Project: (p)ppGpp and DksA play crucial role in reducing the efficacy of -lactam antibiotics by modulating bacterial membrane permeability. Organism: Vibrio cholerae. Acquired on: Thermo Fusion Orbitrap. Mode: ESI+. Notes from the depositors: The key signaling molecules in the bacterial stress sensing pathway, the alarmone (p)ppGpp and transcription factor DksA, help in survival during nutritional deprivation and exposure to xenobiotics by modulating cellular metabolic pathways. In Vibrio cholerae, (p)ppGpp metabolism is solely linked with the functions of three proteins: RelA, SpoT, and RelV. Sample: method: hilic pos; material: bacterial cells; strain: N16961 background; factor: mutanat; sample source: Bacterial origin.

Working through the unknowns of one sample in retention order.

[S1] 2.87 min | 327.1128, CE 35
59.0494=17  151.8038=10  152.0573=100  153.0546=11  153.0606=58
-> Tentative composition C12H16N5O6+. What was isolated is the M+1 isotope of that ion.

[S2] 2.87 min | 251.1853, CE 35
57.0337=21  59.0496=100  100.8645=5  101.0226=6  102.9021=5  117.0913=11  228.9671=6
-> [M+H]+ of C12H26O5; a weak lead is Tetrapropylene glycol, CC(O)COC(C)COC(C)COC(C)CO or something close to it. Likely class: Organooxygen compounds.
Assigned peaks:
- 57.0337: C3H5O+
- 59.0496: C3H7O+
- 117.0913: C6H13O2+
Structure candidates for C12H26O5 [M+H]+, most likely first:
- Tetrapropylene glycol, CC(O)COC(C)COC(C)COC(C)CO (38%)
- CC(O)COCC(C)OC(C)COCC(C)O (7%)
- 1-[2-[2-(2-hydroxypropoxy)propoxy]propoxy]propan-2-ol, CC(O)COCC(C)OCC(C)OCC(C)O (6%)
- 3-[3-[3-(3-hydroxypropoxy)propoxy]propoxy]propan-1-ol, OCCCOCCCOCCCOCCCO (4%)
- other (45%)

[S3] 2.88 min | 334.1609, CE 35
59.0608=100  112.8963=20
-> Tentative formulas, best first: C13H24N3O7+, score 0.15.

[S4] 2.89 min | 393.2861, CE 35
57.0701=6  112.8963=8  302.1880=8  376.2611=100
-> [M+NH4]+ of C21H33N3O3; a weak lead is CC(C)(C)C(=O)Nc1cc(NC(=O)C(C)(C)C)cc(NC(=O)C(C)(C)C)c1 or something close to it. Likely class: Benzene and substituted derivatives.
Assigned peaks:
- 57.0701: C4H9+
- 376.2611: C21H34N3O3+
Structure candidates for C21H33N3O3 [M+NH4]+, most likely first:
- CC(C)(C)C(=O)Nc1cc(NC(=O)C(C)(C)C)cc(NC(=O)C(C)(C)C)c1 (36%)
- other (64%)

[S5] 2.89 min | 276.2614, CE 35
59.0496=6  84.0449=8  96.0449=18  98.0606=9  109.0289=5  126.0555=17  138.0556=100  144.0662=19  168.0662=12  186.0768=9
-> Tentative composition C16H35O3+. What was isolated is the M+1 isotope of that ion. The spectrum may be mixed.

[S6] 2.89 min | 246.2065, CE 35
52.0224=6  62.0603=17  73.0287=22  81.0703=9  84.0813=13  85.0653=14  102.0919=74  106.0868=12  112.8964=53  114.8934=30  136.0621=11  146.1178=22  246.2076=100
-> Ion C13H28NO3+, likely [M+H]+ of C13H27NO3; structure open.
Assigned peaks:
- 62.0603: C2H8NO+
- 73.0287: C3H5O2+
- 81.0703: C6H9+
- 84.0813: C5H10N+
- 85.0653: C5H9O+
- 102.0919: C5H12NO+
- 106.0868: C4H12NO2+
- 146.1178: C7H16NO2+
- 246.2076: C13H28NO3+ (precursor)
Structure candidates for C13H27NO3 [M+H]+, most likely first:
- CC1(C)CC(O)CC(C)(C)N1CCOCCO (in silico) (14%)
- CC1(C)CC(OCCO)CC(C)(C)N1CCO (6%)
- CC1(C)CC(O)CC(C)(C)N1C(C)(O)CCO (4%)
- other (76%)

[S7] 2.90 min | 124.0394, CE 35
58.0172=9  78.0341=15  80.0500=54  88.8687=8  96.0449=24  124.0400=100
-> Tentatively nicotinic acid, O=C(O)c1cccnc1 (C6H5NO2, [M+H]+). Likely class: Pyridines and derivatives.
Assigned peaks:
- 78.0341: C5H4N+
- 80.0500: C5H6N+
- 96.0449: C5H6NO+
- 124.0400: C6H6NO2+ (precursor)
Structure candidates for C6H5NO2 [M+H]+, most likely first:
- nicotinic acid, O=C(O)c1cccnc1 (51%)
- Isonicotinic acid, O=C(O)c1ccncc1 (19%)
- other (30%)

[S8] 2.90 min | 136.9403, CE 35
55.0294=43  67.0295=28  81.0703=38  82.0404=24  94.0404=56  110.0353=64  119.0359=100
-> Unassigned. The spectrum may be mixed.

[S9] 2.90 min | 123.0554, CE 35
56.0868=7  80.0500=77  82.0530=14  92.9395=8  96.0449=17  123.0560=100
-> [M+H]+ of C6H6N2O; a weak lead is Isonicotinamide, NC(=O)c1ccncc1 or something close to it.
Assigned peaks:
- 80.0500: C5H6N+
- 96.0449: C5H6NO+
- 123.0560: C6H7N2O+ (precursor)
Structure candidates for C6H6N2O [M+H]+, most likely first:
- Nicotinamide, NC(=O)c1cccnc1 (30%)
- Isonicotinamide, NC(=O)c1ccncc1 (30%)
- other (40%)

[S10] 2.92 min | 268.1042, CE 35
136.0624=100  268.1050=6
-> Composition C10H14N5O4+; not identified further. A better scan would help confirm this.
Assigned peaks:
- 136.0624: C5H6N5+
- 268.1050: C10H14N5O4+ (precursor)
Structure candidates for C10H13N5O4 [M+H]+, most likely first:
- Adenosine, Nc1ncnc2c1ncn2C1OC(CO)C(O)C1O (31%)
- 2-(hydroxymethyl)-5-(2-imino-1H-purin-9-yl)oxolane-3,4-diol, N=c1nc2c(c[nH]1)ncn2C1OC(CO)C(O)C1O (6%)
- other (63%)

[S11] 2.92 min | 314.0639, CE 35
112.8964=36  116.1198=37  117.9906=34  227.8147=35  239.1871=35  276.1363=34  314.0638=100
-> Composition C11H17KNO7+; not identified further. Another ion of the same compound would help confirm this.

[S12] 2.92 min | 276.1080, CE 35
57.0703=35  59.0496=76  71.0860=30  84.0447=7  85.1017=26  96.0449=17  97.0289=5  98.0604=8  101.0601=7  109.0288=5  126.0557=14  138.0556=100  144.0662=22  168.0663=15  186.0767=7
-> [M+H-H2O]+ of C11H19NO8, probably N-Acetylmuramic Acid, CC(=O)NC1C(O)OC(CO)C(O)C1OC(C)C(=O)O.
Assigned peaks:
- 57.0703: C4H9+
- 59.0496: C3H7O+
- 71.0860: C5H11+
- 84.0447: C4H6NO+
- 85.1017: C6H13+
- 96.0449: C5H6NO+
- 97.0289: C5H5O2+
- 98.0604: C5H8NO+
- 101.0601: C5H9O2+
- 109.0288: C6H5O2+
- 126.0557: C6H8NO2+
- 138.0556: C7H8NO2+
- 144.0662: C6H10NO3+
- 168.0663: C8H10NO3+
- 186.0767: C8H12NO4+
Structure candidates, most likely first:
- N-Acetylmuramic Acid, CC(=O)NC1C(O)OC(CO)C(O)C1OC(C)C(=O)O as [M+H-H2O]+ (87%)
- CC(=O)NC1C2COC(O2)C(O)C1OC(C)C(=O)O as [M+H]+ (3%)
- other (10%)

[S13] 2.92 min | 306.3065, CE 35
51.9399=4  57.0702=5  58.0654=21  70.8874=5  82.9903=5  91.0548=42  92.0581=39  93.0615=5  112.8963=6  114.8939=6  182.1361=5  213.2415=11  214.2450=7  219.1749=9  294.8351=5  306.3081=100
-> Tentative composition C21H38N+. What was isolated is the M+2 isotope of that ion.

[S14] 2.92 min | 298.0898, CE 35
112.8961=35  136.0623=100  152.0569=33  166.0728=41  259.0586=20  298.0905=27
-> Composition C11H17NNaO7+; not identified further. A better scan would help confirm this. Some main peaks are unassigned, so the spectrum may be mixed.

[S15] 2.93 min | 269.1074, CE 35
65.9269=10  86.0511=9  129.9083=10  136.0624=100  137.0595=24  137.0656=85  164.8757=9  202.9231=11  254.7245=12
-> Composition C10H14N5O4+; not identified further. What was isolated is the M+1 isotope of that ion.

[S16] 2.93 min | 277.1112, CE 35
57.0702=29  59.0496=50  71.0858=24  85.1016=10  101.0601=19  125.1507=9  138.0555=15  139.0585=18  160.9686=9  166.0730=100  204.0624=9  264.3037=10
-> Composition C11H18NO7+; not identified further. Likely class: Organooxygen compounds. What was isolated is the M+1 isotope of that ion.

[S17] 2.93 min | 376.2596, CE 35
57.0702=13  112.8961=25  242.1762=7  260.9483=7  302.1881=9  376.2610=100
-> Composition C21H34N3O3+; not identified further. A better scan would help confirm this.

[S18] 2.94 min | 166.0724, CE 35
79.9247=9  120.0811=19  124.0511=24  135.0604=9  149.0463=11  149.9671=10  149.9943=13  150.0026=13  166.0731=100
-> Tentatively 7-MeG, Cn1cnc2nc(N)nc(O)c21 (C6H7N5O, [M+H]+).

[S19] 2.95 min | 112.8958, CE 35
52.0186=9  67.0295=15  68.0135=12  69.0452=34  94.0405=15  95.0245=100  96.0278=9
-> Unassigned.
